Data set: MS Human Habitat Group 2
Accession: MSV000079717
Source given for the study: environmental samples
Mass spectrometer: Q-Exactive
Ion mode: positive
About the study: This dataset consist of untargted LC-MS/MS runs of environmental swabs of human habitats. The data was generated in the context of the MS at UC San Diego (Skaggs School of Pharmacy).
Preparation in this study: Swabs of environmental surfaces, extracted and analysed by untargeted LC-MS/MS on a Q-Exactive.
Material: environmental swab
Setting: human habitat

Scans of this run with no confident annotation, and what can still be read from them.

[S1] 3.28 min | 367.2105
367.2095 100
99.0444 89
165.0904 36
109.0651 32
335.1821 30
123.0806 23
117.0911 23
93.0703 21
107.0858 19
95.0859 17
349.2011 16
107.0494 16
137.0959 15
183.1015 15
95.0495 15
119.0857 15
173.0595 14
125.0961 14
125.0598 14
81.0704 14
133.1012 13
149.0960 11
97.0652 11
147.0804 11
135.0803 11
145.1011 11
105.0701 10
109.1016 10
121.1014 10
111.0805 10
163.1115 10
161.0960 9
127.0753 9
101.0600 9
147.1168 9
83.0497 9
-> Neutral losses: H2O to 349.2011. Fragments with one fitting formula: 147.1168 C11H15+, 145.1011 C11H13+, 127.0753 C7H11O2+, 125.0598 C7H9O2+, 119.0857 C9H11+, 117.0911 C6H13O2+, 111.0805 C7H11O+, 109.1016 C8H13+, 109.0651 C7H9O+, 107.0858 C8H11+, 107.0494 C7H7O+, 105.0701 C8H9+, 101.0600 C5H9O2+, 99.0444 C5H7O2+, 97.0652 C6H9O+, 95.0859 C7H11+, 95.0495 C6H7O+, 93.0703 C7H9+, 83.0497 C5H7O+, 81.0704 C6H9+. No confident formula. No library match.

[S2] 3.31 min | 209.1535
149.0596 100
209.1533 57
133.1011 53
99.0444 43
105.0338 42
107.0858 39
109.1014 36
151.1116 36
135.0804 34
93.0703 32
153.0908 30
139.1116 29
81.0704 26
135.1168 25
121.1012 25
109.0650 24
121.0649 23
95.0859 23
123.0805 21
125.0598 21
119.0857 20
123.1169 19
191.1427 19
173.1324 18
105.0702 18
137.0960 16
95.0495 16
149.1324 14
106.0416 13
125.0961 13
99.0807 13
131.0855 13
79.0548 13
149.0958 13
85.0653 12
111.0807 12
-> Ion C13H21O2+, likely [M+H]+ of C13H20O2; structure open.
Assigned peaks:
209.1533 = C13H21O2+ precursor
191.1427 = C13H19O+ loss of H2O
173.1324 = C13H17+ loss of 2 H2O
153.0908 = C9H13O2+ loss of C4H8
151.1116 = C10H15O+ loss of C3H6O
149.1324 = C11H17+ loss of C2H4O2
139.1116 = C9H15O+ loss of C4H6O
137.0960 = C9H13O+ loss of C4H8O
135.1168 = C10H15+ loss of C3H6O2
131.0855 = C10H11+ loss of C3H10O2
125.0598 = C7H9O2+ loss of C6H12
123.1169 = C9H15+ loss of C4H6O2
121.0649 = C8H9O+ loss of C5H12O
119.0857 = C9H11+ loss of C4H10O2
111.0807 = C7H11O+ loss of C6H10O
109.1014 = C8H13+
109.0650 = C7H9O+
107.0858 = C8H11+
106.0416 = C7H6O+•
105.0702 = C8H9+
105.0338 = C7H5O+
99.0807 = C6H11O+
99.0444 = C5H7O2+
95.0859 = C7H11+
95.0495 = C6H7O+
93.0703 = C7H9+
85.0653 = C5H9O+
81.0704 = C6H9+
79.0548 = C6H7+
Chance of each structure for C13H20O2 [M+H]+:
0.07 CC(=O)C=CC12OC1(C)CCCC2(C)C
0.06 CC1=CC(=O)CC(C)(C)C1C=CC(C)O
0.87 something else

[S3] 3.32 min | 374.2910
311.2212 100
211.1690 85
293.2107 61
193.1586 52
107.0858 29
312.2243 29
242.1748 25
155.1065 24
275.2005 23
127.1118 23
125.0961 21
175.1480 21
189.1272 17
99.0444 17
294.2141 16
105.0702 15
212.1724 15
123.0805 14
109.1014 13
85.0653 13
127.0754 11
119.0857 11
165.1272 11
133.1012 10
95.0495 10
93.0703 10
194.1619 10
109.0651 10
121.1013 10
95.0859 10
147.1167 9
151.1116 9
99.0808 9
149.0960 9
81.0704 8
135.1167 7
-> Fragments with one fitting formula: 147.1167 C11H15+, 135.1167 C10H15+, 127.1118 C8H15O+, 127.0754 C7H11O2+, 119.0857 C9H11+, 109.1014 C8H13+, 109.0651 C7H9O+, 107.0858 C8H11+, 105.0702 C8H9+, 99.0808 C6H11O+, 99.0444 C5H7O2+, 95.0859 C7H11+, 95.0495 C6H7O+, 93.0703 C7H9+, 85.0653 C5H9O+, 81.0704 C6H9+. Candidate ion formulas, none certain: C20H40NO5+, score 0.43. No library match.

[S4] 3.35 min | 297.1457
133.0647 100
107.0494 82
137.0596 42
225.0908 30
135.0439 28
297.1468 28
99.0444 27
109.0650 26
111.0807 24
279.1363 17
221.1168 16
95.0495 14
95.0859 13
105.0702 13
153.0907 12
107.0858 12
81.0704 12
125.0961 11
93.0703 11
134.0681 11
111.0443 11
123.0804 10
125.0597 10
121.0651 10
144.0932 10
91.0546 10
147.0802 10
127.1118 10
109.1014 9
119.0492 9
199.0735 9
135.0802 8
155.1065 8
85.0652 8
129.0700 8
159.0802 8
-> Neutral losses: H2O to 279.1363. Candidate ion formulas, none certain: C12H26O6P+, score 0.83; C17H22NaO3+, score 0.10. Top candidate: [M+H]+ of C12H25O6P. If C12H26O6P+: peaks explained: 279.1363 C12H24O5P+, 199.0735 C6H16O5P+, 159.0802 C11H11O+, 155.1065 C9H15O2+, 153.0907 C9H13O2+, 147.0802 C10H11O+, 137.0596 C8H9O2+, 135.0439 C8H7O2+, 133.0647 C9H9O+, 129.0700 C10H9+, 127.1118 C8H15O+, 125.0597 C7H9O2+, 121.0651 C8H9O+, 119.0492 C8H7O+, 111.0807 C7H11O+, 111.0443 C6H7O2+, 109.1014 C8H13+, 109.0650 C7H9O+, 107.0858 C8H11+, 107.0494 C7H7O+, 105.0702 C8H9+, 99.0444 C5H7O2+, 95.0859 C7H11+, 95.0495 C6H7O+, 93.0703 C7H9+, 91.0546 C7H7+, 85.0652 C5H9O+, 81.0704 C6H9+. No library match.

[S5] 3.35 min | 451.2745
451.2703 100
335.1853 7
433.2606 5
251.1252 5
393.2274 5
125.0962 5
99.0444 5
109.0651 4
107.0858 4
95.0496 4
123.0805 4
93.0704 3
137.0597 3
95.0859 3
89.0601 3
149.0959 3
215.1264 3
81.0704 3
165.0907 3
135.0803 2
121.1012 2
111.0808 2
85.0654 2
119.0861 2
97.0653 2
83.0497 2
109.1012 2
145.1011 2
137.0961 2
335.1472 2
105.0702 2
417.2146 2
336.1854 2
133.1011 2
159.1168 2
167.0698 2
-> Fragments with one fitting formula: 159.1168 C12H15+, 145.1011 C11H13+, 137.0961 C9H13O+, 119.0861 C9H11+, 111.0808 C7H11O+, 109.1012 C8H13+, 109.0651 C7H9O+, 107.0858 C8H11+, 105.0702 C8H9+, 99.0444 C5H7O2+, 97.0653 C6H9O+, 95.0859 C7H11+, 95.0496 C6H7O+, 93.0704 C7H9+, 89.0601 C4H9O2+, 85.0654 C5H9O+, 83.0497 C5H7O+, 81.0704 C6H9+. Possible markers: 89.0601 (polyethylene glycol unit). No confident formula. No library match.

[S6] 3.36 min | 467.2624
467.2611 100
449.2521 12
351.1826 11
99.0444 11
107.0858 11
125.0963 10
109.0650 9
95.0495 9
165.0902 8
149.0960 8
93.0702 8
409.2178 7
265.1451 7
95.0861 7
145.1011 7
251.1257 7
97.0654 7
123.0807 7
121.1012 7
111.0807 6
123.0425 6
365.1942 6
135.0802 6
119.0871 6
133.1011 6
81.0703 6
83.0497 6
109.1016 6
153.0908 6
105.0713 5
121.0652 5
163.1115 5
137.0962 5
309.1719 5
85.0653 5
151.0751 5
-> Ion C23H40NaO8+, likely [M+Na]+ of C23H40O8; structure open. This scan alone may not settle the call.
Assigned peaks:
467.2611 = C23H40NaO8+ precursor
449.2521 = C23H38NaO7+ loss of H2O
365.1942 = C18H30NaO6+
251.1257 = C12H20NaO4+
165.0902 = C10H13O2+
163.1115 = C11H15O+
153.0908 = C9H13O2+
151.0751 = C9H11O2+
145.1011 = C11H13+
137.0962 = C9H13O+
123.0425 = C5H8NaO2+
121.0652 = C8H9O+
111.0807 = C7H11O+
109.1016 = C8H13+
109.0650 = C7H9O+
107.0858 = C8H11+
99.0444 = C5H7O2+
97.0654 = C6H9O+
95.0861 = C7H11+
95.0495 = C6H7O+
93.0702 = C7H9+
85.0653 = C5H9O+
83.0497 = C5H7O+
81.0703 = C6H9+

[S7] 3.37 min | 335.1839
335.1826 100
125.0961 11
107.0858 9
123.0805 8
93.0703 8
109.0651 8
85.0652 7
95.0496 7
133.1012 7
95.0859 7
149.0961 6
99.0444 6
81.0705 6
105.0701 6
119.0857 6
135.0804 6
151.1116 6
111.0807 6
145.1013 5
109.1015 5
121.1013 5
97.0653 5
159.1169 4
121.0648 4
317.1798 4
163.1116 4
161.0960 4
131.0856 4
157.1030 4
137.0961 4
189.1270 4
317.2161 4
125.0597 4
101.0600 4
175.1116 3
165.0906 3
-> Neutral losses: C6H10O4 to 189.1270. Fragments with one fitting formula: 159.1169 C12H15+, 145.1013 C11H13+, 137.0961 C9H13O+, 131.0856 C10H11+, 125.0597 C7H9O2+, 121.0648 C8H9O+, 119.0857 C9H11+, 111.0807 C7H11O+, 109.1015 C8H13+, 109.0651 C7H9O+, 107.0858 C8H11+, 105.0701 C8H9+, 101.0600 C5H9O2+, 99.0444 C5H7O2+, 97.0653 C6H9O+, 95.0859 C7H11+, 95.0496 C6H7O+, 93.0703 C7H9+, 85.0652 C5H9O+, 81.0705 C6H9+. Candidate ion formulas, none certain: C19H27O5+, score 0.46. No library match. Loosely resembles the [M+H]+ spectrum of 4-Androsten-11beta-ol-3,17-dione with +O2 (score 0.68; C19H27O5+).

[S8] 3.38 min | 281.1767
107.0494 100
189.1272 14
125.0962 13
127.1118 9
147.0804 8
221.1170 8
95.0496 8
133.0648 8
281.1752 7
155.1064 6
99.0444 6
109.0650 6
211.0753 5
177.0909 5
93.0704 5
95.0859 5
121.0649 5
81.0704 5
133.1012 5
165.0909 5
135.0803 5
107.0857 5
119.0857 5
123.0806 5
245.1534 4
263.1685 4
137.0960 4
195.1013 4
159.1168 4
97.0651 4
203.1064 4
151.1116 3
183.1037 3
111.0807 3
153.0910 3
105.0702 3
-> Fragments with one fitting formula: 127.1118 C8H15O+, 109.0650 C7H9O+, 107.0494 C7H7O+, 99.0444 C5H7O2+, 95.0859 C7H11+, 95.0496 C6H7O+, 93.0704 C7H9+. No confident formula. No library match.

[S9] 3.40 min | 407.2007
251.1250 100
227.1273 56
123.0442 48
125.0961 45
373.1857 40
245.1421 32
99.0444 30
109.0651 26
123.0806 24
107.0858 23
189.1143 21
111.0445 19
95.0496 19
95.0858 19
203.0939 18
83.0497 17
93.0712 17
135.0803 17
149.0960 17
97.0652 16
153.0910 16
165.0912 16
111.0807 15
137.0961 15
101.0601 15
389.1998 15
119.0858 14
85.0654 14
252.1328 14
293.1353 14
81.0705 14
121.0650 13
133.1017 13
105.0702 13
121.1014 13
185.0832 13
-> Fragments with one fitting formula: 137.0961 C9H13O+, 123.0442 C7H7O2+, 121.0650 C8H9O+, 119.0858 C9H11+, 111.0807 C7H11O+, 111.0445 C6H7O2+, 109.0651 C7H9O+, 107.0858 C8H11+, 105.0702 C8H9+, 101.0601 C5H9O2+, 99.0444 C5H7O2+, 97.0652 C6H9O+, 95.0858 C7H11+, 95.0496 C6H7O+, 85.0654 C5H9O+, 83.0497 C5H7O+, 81.0705 C6H9+. No confident formula. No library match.

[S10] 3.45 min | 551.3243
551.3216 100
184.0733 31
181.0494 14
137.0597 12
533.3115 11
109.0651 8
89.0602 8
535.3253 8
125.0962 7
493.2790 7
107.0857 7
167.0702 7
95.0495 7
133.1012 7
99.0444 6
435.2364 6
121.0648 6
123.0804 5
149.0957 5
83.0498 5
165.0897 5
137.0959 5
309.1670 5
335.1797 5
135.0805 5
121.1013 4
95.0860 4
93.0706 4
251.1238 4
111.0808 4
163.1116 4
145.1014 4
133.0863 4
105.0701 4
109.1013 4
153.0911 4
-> Fragments with one fitting formula: 145.1014 C11H13+, 121.0648 C8H9O+, 111.0808 C7H11O+, 109.1013 C8H13+, 109.0651 C7H9O+, 107.0857 C8H11+, 105.0701 C8H9+, 99.0444 C5H7O2+, 95.0860 C7H11+, 95.0495 C6H7O+, 93.0706 C7H9+, 89.0602 C4H9O2+, 83.0498 C5H7O+. Possible markers: 89.0602 (polyethylene glycol unit). No confident formula. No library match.

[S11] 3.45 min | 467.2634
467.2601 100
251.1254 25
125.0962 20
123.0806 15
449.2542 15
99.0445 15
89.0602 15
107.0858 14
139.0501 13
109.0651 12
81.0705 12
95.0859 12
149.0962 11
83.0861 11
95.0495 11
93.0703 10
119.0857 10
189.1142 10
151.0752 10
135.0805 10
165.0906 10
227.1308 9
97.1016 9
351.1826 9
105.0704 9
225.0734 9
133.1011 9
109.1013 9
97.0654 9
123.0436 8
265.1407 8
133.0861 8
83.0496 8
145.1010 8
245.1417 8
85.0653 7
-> Tentative composition C23H40NaO8+. This scan alone may not settle the call.
Assigned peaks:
467.2601 = C23H40NaO8+ precursor
265.1407 = C13H22NaO4+
251.1254 = C12H20NaO4+
225.0734 = C9H14NaO5+
165.0906 = C10H13O2+
151.0752 = C9H11O2+
145.1010 = C11H13+
123.0436 = C7H7O2+
119.0857 = C9H11+
109.1013 = C8H13+
109.0651 = C7H9O+
107.0858 = C8H11+
105.0704 = C8H9+
99.0445 = C5H7O2+
97.1016 = C7H13+
97.0654 = C6H9O+
95.0859 = C7H11+
95.0495 = C6H7O+
93.0703 = C7H9+
89.0602 = C4H9O2+
85.0653 = C5H9O+
83.0861 = C6H11+
83.0496 = C5H7O+
81.0705 = C6H9+

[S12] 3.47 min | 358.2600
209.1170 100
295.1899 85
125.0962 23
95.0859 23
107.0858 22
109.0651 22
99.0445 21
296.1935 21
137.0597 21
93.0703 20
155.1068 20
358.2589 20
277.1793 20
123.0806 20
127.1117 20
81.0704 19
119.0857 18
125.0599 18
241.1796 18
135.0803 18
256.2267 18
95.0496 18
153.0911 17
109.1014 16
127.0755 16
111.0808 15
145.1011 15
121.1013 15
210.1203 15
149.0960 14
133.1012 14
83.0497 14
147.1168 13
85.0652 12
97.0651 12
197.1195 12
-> Tentative composition C19H36NO5+. This scan alone may not settle the call.
Assigned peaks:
358.2589 = C19H36NO5+ precursor
295.1899 = C17H27O4+ loss of C2H9NO
277.1793 = C17H25O3+ loss of C2H11NO2
256.2267 = C15H30NO2+
241.1796 = C14H25O3+
155.1068 = C9H15O2+
153.0911 = C9H13O2+
147.1168 = C11H15+
145.1011 = C11H13+
137.0597 = C8H9O2+
127.1117 = C8H15O+
127.0755 = C7H11O2+
125.0599 = C7H9O2+
119.0857 = C9H11+
111.0808 = C7H11O+
109.1014 = C8H13+
109.0651 = C7H9O+
107.0858 = C8H11+
99.0445 = C5H7O2+
97.0651 = C6H9O+
95.0859 = C7H11+
95.0496 = C6H7O+
93.0703 = C7H9+
85.0652 = C5H9O+
83.0497 = C5H7O+
81.0704 = C6H9+

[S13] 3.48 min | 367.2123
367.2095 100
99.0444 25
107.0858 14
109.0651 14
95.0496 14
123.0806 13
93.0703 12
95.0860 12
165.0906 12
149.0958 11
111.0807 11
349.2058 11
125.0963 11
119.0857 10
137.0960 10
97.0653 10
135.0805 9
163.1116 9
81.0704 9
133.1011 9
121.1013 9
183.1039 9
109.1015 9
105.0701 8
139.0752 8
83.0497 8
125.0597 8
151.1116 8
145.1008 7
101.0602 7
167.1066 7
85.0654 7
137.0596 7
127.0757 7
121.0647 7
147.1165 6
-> Fragments with one fitting formula: 147.1165 C11H15+, 145.1008 C11H13+, 137.0960 C9H13O+, 127.0757 C7H11O2+, 125.0597 C7H9O2+, 121.0647 C8H9O+, 119.0857 C9H11+, 111.0807 C7H11O+, 109.1015 C8H13+, 109.0651 C7H9O+, 107.0858 C8H11+, 105.0701 C8H9+, 101.0602 C5H9O2+, 99.0444 C5H7O2+, 97.0653 C6H9O+, 95.0860 C7H11+, 95.0496 C6H7O+, 93.0703 C7H9+, 85.0654 C5H9O+, 83.0497 C5H7O+, 81.0704 C6H9+. Candidate ion formulas, none certain: C20H31O6+, score 0.43. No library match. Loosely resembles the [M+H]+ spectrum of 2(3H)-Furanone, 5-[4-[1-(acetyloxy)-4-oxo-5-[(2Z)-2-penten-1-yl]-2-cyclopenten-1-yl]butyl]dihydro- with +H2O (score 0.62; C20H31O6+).

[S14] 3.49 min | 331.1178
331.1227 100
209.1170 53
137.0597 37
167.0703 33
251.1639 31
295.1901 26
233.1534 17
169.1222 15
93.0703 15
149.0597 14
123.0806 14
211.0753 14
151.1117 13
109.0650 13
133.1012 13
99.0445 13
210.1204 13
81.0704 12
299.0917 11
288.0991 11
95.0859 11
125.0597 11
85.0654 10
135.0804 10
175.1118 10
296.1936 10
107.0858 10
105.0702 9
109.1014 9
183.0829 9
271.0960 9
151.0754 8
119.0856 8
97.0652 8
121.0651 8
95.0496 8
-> Neutral losses: CH4O to 299.0917, C2H4O2 to 271.0960. Candidate ion formulas, none certain: C18H19O6+, score 0.79. Top candidate: [M+H]+ of C18H18O6. If C18H19O6+: fragments: 299.0917 C17H15O5+, 271.0960 C16H15O4+, 211.0753 C14H11O2+, 175.1118 C12H15O+, 167.0703 C9H11O3+, 151.1117 C10H15O+, 151.0754 C9H11O2+, 149.0597 C9H9O2+, 137.0597 C8H9O2+, 125.0597 C7H9O2+, 121.0651 C8H9O+, 119.0856 C9H11+, 109.1014 C8H13+, 109.0650 C7H9O+, 107.0858 C8H11+, 105.0702 C8H9+, 99.0445 C5H7O2+, 97.0652 C6H9O+, 95.0859 C7H11+, 95.0496 C6H7O+, 93.0703 C7H9+, 85.0654 C5H9O+, 81.0704 C6H9+. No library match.

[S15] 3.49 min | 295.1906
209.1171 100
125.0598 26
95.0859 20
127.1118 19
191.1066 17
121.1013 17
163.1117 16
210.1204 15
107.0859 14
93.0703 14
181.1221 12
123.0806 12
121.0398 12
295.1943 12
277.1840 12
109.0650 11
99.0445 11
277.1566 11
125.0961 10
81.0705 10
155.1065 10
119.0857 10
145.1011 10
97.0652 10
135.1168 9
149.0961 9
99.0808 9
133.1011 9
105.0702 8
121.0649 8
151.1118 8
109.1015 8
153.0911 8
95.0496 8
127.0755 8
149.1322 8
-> Ion C17H27O4+, likely [M+H]+ of C17H26O4; structure open.
Assigned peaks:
209.1171 = C12H17O3+ loss of C5H10O
191.1066 = C12H15O2+
181.1221 = C11H17O2+
163.1117 = C11H15O+
155.1065 = C9H15O2+
153.0911 = C9H13O2+
151.1118 = C10H15O+
149.1322 = C11H17+
145.1011 = C11H13+
135.1168 = C10H15+
127.1118 = C8H15O+
127.0755 = C7H11O2+
125.0598 = C7H9O2+
121.0649 = C8H9O+
119.0857 = C9H11+
109.1015 = C8H13+
109.0650 = C7H9O+
107.0859 = C8H11+
105.0702 = C8H9+
99.0808 = C6H11O+
99.0445 = C5H7O2+
97.0652 = C6H9O+
95.0859 = C7H11+
95.0496 = C6H7O+
93.0703 = C7H9+
81.0705 = C6H9+

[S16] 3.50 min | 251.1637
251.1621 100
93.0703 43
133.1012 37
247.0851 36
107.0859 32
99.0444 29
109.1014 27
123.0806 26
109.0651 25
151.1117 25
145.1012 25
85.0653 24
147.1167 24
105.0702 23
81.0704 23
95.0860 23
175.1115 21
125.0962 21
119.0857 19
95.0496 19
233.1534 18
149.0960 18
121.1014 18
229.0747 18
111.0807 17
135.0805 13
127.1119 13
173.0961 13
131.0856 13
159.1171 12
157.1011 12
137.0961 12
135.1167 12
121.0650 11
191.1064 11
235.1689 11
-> Neutral losses: H2O to 233.1534. Fragments with one fitting formula: 159.1171 C12H15+, 151.1117 C10H15O+, 147.1167 C11H15+, 145.1012 C11H13+, 137.0961 C9H13O+, 135.1167 C10H15+, 131.0856 C10H11+, 127.1119 C8H15O+, 121.0650 C8H9O+, 119.0857 C9H11+, 111.0807 C7H11O+, 109.1014 C8H13+, 109.0651 C7H9O+, 107.0859 C8H11+, 105.0702 C8H9+, 99.0444 C5H7O2+, 95.0860 C7H11+, 95.0496 C6H7O+, 93.0703 C7H9+, 85.0653 C5H9O+, 81.0704 C6H9+. No confident formula. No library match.
